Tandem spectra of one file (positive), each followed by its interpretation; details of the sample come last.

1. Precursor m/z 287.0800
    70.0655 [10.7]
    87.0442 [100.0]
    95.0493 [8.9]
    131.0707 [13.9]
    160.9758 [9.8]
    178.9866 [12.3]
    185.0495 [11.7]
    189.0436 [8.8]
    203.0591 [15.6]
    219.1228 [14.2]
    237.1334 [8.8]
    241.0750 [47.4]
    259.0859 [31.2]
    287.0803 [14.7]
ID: Likely metal adduct ion. RT = 84 s

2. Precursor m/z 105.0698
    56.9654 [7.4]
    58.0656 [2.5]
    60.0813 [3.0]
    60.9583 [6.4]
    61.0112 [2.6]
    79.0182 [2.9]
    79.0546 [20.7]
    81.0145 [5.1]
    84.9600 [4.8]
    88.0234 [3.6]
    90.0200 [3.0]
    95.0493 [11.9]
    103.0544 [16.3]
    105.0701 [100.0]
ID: Composition C8H9+; not identified further. RT = 70 s

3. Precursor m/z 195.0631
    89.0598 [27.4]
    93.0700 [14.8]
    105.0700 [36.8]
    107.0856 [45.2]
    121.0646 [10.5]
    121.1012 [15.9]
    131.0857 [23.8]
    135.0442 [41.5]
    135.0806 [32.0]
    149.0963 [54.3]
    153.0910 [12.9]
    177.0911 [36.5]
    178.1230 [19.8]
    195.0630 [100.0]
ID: Ion formula probably C8H12NaO4+. This scan alone may not settle the call. RT = 80 s

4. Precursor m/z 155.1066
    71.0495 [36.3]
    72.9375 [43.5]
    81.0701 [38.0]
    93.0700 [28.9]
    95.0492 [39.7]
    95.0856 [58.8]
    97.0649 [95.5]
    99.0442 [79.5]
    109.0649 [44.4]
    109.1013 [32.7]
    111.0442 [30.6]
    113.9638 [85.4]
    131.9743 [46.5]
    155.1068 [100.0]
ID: Ion C9H15O2+, likely [M+H]+ of C9H14O2; structure open. RT = 89 s.
Peaks: m/z 71.0495 C4H7O+ (loss of C5H8O); m/z 81.0701 C6H9+ (loss of C3H6O2); m/z 93.0700 C7H9+ (loss of C2H6O2); m/z 95.0492 C6H7O+ (loss of C3H8O); m/z 95.0856 C7H11+ (loss of C2H4O2); m/z 97.0649 C6H9O+ (loss of C3H6O); m/z 99.0442 C5H7O2+ (loss of C4H8); m/z 109.0649 C7H9O+ (loss of C2H6O); m/z 109.1013 C8H13+ (loss of CH2O2); m/z 111.0442 C6H7O2+ (loss of C3H8); m/z 155.1068 C9H15O2+ (precursor)

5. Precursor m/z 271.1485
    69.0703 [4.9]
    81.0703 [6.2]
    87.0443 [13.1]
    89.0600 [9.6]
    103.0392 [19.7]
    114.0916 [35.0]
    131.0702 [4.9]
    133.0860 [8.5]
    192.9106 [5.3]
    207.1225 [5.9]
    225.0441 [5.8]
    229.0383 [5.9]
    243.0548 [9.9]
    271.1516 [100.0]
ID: Fragments with one fitting formula: 133.0860 C6H13O3+, 114.0916 C6H12NO+, 89.0600 C4H9O2+, 87.0443 C4H7O2+, 81.0703 C6H9+, 69.0703 C5H9+. Commonly read as 133.0860 (polyethylene glycol unit), 89.0600 (polyethylene glycol unit), though other structures fit. RT = 69 s

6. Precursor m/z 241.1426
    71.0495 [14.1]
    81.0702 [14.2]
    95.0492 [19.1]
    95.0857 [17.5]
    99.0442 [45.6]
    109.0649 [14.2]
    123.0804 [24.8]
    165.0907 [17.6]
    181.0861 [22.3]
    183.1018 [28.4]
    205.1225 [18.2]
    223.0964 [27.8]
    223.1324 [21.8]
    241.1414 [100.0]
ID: Losses from the precursor: H2O to 223.1324, 2 H2O to 205.1225, C6H10O4 to 95.0857. Fragments with one fitting formula: 109.0649 C7H9O+, 99.0442 C5H7O2+, 95.0857 C7H11+, 95.0492 C6H7O+, 81.0702 C6H9+, 71.0495 C4H7O+. RT = 88 s

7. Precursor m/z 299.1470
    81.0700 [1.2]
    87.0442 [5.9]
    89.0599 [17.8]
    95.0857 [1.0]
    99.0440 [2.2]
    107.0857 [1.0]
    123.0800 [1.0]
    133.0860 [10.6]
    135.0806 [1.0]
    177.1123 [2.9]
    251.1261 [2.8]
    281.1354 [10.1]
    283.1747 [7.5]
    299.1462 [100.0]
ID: Ion C13H24NaO6+, likely [M+Na]+ of C13H24O6; structure open. RT = 75 s.
Peaks: m/z 81.0700 C6H9+; m/z 87.0442 C4H7O2+; m/z 89.0599 C4H9O2+; m/z 95.0857 C7H11+; m/z 99.0440 C5H7O2+; m/z 107.0857 C8H11+; m/z 133.0860 C6H13O3+; m/z 177.1123 C8H17O4+; m/z 251.1261 C12H20NaO4+ (loss of CH4O2); m/z 281.1354 C13H22NaO5+ (loss of H2O); m/z 299.1462 C13H24NaO6+ (precursor)

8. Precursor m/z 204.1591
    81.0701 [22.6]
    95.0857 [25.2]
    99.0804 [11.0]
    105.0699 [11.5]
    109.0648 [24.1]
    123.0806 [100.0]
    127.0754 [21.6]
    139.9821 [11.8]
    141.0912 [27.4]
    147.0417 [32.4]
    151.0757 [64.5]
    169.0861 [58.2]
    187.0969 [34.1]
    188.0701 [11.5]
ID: Ion C10H22NO3+, likely [M+NH4]+ of C10H18O3; structure open. RT = 85 s.
Peaks: m/z 81.0701 C6H9+; m/z 95.0857 C7H11+; m/z 99.0804 C6H11O+; m/z 105.0699 C8H9+ (loss of C2H13NO3); m/z 109.0648 C7H9O+ (loss of C3H13NO2); m/z 127.0754 C7H11O2+ (loss of C3H11NO); m/z 141.0912 C8H13O2+ (loss of C2H9NO)

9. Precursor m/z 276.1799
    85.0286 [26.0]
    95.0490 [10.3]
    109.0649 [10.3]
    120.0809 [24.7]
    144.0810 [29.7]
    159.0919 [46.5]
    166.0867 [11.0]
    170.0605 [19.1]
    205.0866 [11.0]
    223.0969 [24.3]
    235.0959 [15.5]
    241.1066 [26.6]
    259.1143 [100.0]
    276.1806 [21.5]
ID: Ion formula probably C13H26NO5+. This scan alone may not settle the call. Some main peaks are unassigned, so the spectrum may be mixed. RT = 74 s

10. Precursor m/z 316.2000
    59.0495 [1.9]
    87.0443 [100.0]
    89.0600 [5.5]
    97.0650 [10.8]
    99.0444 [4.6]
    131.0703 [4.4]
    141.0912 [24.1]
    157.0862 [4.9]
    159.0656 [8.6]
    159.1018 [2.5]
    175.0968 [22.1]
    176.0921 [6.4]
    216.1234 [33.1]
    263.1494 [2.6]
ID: Fragments with one fitting formula: 141.0912 C8H13O2+, 97.0650 C6H9O+, 89.0600 C4H9O2+, 87.0443 C4H7O2+. RT = 69 s

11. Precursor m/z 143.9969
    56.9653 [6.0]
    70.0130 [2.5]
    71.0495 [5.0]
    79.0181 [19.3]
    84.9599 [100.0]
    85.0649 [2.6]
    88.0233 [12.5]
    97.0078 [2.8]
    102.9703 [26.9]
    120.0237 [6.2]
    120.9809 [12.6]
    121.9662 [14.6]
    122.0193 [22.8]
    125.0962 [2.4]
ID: Likely inorganic or metal-containing ion. This scan alone may not settle the call. RT = 89 s

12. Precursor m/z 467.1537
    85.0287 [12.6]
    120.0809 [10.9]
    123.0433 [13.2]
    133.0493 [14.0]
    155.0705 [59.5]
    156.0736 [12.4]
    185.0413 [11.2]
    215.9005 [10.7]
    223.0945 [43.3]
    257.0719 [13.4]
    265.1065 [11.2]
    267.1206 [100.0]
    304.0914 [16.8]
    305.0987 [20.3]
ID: Fragments with one fitting formula: 155.0705 C8H11O3+, 120.0809 C8H10N+, 85.0287 C4H5O2+. RT = 89 s

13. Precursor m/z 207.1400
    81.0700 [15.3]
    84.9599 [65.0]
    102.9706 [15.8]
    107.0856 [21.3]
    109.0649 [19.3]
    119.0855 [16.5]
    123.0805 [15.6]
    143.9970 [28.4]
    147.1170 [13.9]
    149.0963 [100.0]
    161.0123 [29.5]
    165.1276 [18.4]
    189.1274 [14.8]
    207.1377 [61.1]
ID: Fragments with one fitting formula: 165.1276 C11H17O+, 149.0963 C10H13O+, 147.1170 C11H15+, 109.0649 C7H9O+, 107.0856 C8H11+, 81.0700 C6H9+. RT = 85 s

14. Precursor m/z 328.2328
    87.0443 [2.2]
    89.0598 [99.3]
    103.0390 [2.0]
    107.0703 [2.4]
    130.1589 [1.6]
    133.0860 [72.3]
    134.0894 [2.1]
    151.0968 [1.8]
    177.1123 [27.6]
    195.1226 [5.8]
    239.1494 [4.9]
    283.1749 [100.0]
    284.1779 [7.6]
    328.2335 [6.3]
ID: Tentatively CCOCCOCCOCCOCCOCCOCCO (C14H30O7, [M+NH4]+). RT = 87 s.
Structure candidates for C14H30O7 [M+NH4]+, most likely first: CCOCCOCCOCCOCCOCCOCCO (0.63); something else (0.37)
Peaks: m/z 89.0598 C4H9O2+; m/z 133.0860 C6H13O3+; m/z 177.1123 C8H17O4+; m/z 195.1226 C8H19O5+; m/z 239.1494 C10H23O6+ (loss of C4H11NO); m/z 283.1749 C12H27O7+ (loss of C2H7N); m/z 328.2335 C14H34NO7+ (precursor)

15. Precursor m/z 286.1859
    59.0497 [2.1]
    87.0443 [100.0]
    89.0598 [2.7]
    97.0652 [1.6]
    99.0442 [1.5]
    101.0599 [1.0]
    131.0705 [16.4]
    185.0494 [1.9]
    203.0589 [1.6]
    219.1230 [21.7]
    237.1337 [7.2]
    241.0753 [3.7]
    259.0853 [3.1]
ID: Ion C11H28NO7+, likely [M+NH4]+ of C11H24O7; structure open. RT = 79 s.
Structure candidates for C11H24O7 [M+NH4]+, most likely first: COC(O)COCCOCCOCCOCCO (0.15); something else (0.85)
Peaks: m/z 87.0443 C4H7O2+; m/z 131.0705 C6H11O3+; m/z 219.1230 C10H19O5+ (loss of CH9NO2); m/z 237.1337 C10H21O6+ (loss of CH7NO)

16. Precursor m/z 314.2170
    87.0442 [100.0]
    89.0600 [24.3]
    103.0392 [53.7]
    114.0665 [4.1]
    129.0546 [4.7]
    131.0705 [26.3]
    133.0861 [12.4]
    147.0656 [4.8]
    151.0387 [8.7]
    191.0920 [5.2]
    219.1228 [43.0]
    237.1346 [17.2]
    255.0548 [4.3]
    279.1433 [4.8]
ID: Reads as magnesium adduct ion (MgC13H30N4O3+). RT = 80 s

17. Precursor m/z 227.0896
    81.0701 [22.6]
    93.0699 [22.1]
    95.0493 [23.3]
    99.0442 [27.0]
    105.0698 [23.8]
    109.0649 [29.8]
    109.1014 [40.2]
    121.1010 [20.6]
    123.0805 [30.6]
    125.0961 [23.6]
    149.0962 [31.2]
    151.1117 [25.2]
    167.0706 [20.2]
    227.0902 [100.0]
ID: Ion C9H16NaO5+, likely [M+Na]+ of C9H16O5; structure open. This ion alone may not settle the call. RT = 87 s.
Peaks: m/z 81.0701 C6H9+; m/z 93.0699 C7H9+; m/z 95.0493 C6H7O+; m/z 99.0442 C5H7O2+; m/z 105.0698 C8H9+; m/z 109.0649 C7H9O+; m/z 109.1014 C8H13+; m/z 167.0706 C9H11O3+ (loss of H5NaO2); m/z 227.0902 C9H16NaO5+ (precursor)

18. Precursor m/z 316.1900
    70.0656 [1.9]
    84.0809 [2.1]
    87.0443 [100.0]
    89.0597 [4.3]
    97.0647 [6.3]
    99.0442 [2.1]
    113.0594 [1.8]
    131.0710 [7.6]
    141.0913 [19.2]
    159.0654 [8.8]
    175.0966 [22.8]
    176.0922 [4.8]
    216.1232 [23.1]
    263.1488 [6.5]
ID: Ranked ion formulas (unconfirmed): C19H26NO3+ (67% of fragment height). Fragments with one fitting formula: 141.0913 C8H13O2+, 131.0710 C6H11O3+, 97.0647 C6H9O+, 87.0443 C4H7O2+. RT = 72 s

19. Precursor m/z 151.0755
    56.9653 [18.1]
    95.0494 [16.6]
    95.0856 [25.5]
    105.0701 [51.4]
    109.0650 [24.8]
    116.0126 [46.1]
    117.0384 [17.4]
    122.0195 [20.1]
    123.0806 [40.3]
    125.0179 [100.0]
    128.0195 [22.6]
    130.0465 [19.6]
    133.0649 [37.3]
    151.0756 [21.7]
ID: Composition C9H11O2+; not identified further. RT = 77 s.
Peaks: m/z 95.0494 C6H7O+ (loss of C3H4O); m/z 95.0856 C7H11+ (loss of C2O2); m/z 105.0701 C8H9+ (loss of CH2O2); m/z 109.0650 C7H9O+ (loss of C2H2O); m/z 133.0649 C9H9O+ (loss of H2O); m/z 151.0756 C9H11O2+ (precursor)

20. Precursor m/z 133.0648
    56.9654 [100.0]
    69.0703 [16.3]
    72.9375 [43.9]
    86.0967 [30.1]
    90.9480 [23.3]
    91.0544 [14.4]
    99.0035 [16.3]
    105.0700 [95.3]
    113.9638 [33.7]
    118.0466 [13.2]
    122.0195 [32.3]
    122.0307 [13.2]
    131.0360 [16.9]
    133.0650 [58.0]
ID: Losses from the precursor: CO to 105.0700, C2H2O to 91.0544. Fragments with one fitting formula: 105.0700 C8H9+, 91.0544 C7H7+, 86.0967 C5H12N+, 69.0703 C5H9+. Commonly read as 86.0967 (leucine or isoleucine immonium), though other structures fit. RT = 72 s

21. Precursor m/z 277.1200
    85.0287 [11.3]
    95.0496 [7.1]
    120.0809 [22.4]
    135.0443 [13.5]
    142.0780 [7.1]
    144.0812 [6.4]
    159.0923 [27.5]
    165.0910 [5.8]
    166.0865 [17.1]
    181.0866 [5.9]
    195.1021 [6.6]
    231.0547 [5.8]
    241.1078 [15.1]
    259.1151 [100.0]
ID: Fragments with one fitting formula: 159.0923 C10H11N2+, 144.0812 C10H10N+, 120.0809 C8H10N+, 95.0496 C6H7O+, 85.0287 C4H5O2+. Commonly read as 159.0923 (tryptophan immonium), 120.0809 (phenylalanine immonium), though other structures fit. RT = 73 s

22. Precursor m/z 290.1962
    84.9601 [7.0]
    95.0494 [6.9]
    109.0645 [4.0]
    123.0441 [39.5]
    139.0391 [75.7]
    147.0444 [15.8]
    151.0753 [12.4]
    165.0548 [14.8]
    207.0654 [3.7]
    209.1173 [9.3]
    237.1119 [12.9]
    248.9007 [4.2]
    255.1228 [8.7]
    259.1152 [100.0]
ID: No annotation. RT = 77 s

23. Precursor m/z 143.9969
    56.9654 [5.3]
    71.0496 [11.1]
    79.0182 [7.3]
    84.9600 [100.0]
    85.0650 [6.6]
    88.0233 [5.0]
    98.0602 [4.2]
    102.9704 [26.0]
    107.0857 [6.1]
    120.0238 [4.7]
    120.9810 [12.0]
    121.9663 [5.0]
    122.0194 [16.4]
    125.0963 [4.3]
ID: Likely inorganic or metal-containing ion. RT = 69 s

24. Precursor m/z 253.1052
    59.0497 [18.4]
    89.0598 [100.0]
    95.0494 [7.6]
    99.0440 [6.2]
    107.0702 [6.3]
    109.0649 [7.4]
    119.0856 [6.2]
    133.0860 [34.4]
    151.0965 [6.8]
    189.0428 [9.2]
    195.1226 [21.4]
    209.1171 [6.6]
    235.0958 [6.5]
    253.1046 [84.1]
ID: Ion formula probably C11H18NaO5+. This scan alone may not settle the call. RT = 90 s.
Peaks: m/z 59.0497 C3H7O+; m/z 89.0598 C4H9O2+; m/z 95.0494 C6H7O+; m/z 99.0440 C5H7O2+; m/z 107.0702 C4H11O3+; m/z 109.0649 C7H9O+; m/z 119.0856 C9H11+; m/z 133.0860 C6H13O3+; m/z 151.0965 C6H15O4+; m/z 253.1046 C11H18NaO5+ (precursor)

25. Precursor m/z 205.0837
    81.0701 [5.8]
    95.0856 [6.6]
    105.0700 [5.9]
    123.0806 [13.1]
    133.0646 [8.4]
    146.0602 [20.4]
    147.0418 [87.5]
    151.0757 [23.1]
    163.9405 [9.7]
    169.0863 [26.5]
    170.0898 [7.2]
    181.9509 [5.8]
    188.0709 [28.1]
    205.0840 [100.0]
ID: Ion formula probably C10H14NaO3+. RT = 78 s.
Peaks: m/z 81.0701 C6H9+; m/z 95.0856 C7H11+; m/z 105.0700 C8H9+; m/z 133.0646 C9H9O+ (loss of CH5NaO2); m/z 147.0418 C7H8NaO2+ (loss of C3H6O); m/z 151.0757 C9H11O2+ (loss of CH3NaO); m/z 169.0863 C9H13O3+ (loss of CHNa); m/z 205.0840 C10H14NaO3+ (precursor)

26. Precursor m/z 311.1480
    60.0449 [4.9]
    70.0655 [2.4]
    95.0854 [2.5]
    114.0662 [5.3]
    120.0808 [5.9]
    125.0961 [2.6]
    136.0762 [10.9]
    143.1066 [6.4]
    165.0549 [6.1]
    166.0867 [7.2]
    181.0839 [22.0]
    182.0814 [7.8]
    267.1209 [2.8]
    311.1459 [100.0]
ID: Fragments with one fitting formula: 136.0762 C8H10NO+, 120.0808 C8H10N+, 114.0662 C4H8N3O+, 95.0854 C7H11+, 70.0655 C4H8N+, 60.0449 C2H6NO+. Commonly read as 136.0762 (tyrosine immonium), 120.0808 (phenylalanine immonium), though other structures fit. RT = 69 s

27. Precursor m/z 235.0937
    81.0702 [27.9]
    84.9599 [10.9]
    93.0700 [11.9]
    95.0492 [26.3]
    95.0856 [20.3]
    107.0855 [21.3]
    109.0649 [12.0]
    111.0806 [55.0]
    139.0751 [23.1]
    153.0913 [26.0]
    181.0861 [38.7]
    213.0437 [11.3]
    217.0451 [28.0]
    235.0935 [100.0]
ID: Fragments with one fitting formula: 111.0806 C7H11O+, 109.0649 C7H9O+, 107.0855 C8H11+, 95.0856 C7H11+, 95.0492 C6H7O+, 93.0700 C7H9+, 81.0702 C6H9+. RT = 83 s

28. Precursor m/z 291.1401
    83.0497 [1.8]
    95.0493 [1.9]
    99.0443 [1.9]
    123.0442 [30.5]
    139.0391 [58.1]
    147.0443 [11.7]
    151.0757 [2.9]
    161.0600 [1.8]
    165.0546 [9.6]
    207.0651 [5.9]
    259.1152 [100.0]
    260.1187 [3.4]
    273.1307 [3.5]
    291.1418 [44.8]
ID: Ion formula probably C11H24NaO7+. This ion alone may not settle the call. RT = 79 s.
Peaks: m/z 123.0442 C7H7O2+; m/z 139.0391 C7H7O3+; m/z 259.1152 C10H20NaO6+ (loss of CH4O); m/z 291.1418 C11H24NaO7+ (precursor)

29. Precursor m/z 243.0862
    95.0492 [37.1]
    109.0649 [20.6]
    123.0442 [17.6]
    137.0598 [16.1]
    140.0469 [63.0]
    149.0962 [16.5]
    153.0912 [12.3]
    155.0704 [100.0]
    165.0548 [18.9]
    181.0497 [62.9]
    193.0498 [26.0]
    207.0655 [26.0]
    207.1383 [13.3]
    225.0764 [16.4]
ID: Tentatively 2,3-dihydroxy-1-(4-hydroxy-3,5-dimethoxyphenyl)propan-1-one, COc1cc(C(=O)C(O)CO)cc(OC)c1O (C11H14O6, [M+H]+). RT = 83 s.
Structure candidates for C11H14O6 [M+H]+, most likely first: 2,3-dihydroxy-1-(4-hydroxy-3,5-dimethoxyphenyl)propan-1-one, COc1cc(C(=O)C(O)CO)cc(OC)c1O (0.60); methyl 2-hydroxy-2-(4-hydroxy-3,5-dimethoxyphenyl)acetate, COC(=O)C(O)c1cc(OC)c(O)c(OC)c1 (0.03); something else (0.37)
Peaks: m/z 95.0492 C6H7O+; m/z 109.0649 C7H9O+; m/z 123.0442 C7H7O2+; m/z 137.0598 C8H9O2+; m/z 140.0469 C7H8O3+•; m/z 153.0912 C9H13O2+ (loss of C2H2O4); m/z 155.0704 C8H11O3+ (loss of C3H4O3); m/z 165.0548 C9H9O3+ (loss of C2H6O3); m/z 181.0497 C9H9O4+ (loss of C2H6O2); m/z 193.0498 C10H9O4+ (loss of CH6O2); m/z 207.0655 C11H11O4+ (loss of 2 H2O); m/z 225.0764 C11H13O5+ (loss of H2O)

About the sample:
Species: Homo sapiens
Acquired on: Q Exactive
Study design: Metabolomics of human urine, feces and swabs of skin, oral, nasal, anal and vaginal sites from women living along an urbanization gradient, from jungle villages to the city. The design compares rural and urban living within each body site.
Method: C18 positive ESI, Q Exactive
Clinical group: healthy
Material: vagina
Extract: ethanol-water (9:1)
Project: Amerindians UrbanizationGradient
